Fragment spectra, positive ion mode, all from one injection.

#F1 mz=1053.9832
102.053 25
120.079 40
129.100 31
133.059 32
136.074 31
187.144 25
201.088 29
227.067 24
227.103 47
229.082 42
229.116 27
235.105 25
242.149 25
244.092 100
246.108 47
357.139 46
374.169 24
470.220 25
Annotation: No confident match or formula. Elutes at 421 s.

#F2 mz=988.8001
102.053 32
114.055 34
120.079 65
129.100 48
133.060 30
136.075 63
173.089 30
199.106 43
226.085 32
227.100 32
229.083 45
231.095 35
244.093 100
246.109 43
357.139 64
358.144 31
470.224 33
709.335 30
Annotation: Fragments with one fitting formula: 114.055 C5H8NO2+, 102.053 C4H8NO2+. Elutes at 431 s.

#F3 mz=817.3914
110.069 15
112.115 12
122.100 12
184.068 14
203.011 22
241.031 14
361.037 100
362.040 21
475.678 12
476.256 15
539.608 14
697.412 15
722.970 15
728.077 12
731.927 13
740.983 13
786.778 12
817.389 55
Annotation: Best ion formula, uncertain: C41H62NaO15+. This scan alone may not settle the call. (p = 0.72). Elutes at 485 s.
Candidates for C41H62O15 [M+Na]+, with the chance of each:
Betavulgaroside IV, CC1(C)CCC2(C(=O)O)CCC3(C)C(=CCC4C5(C)CCC(OC6OC(C(=O)O)C(O)C(OC(OCC(=O)O)C(O)C(=O)O)C6O)C(C)(C)C5CCC43C)C2C1 (0.25)
other (0.75)
Peak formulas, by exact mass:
241.031 C8H10NaO7+
817.389 C41H62NaO15+ (precursor)

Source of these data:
Organism or sample type: Mus musculus
Acquired on: maXis
Preparation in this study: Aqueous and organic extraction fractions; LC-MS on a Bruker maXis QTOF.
Extract: aqueous
Study: Mouse dataset
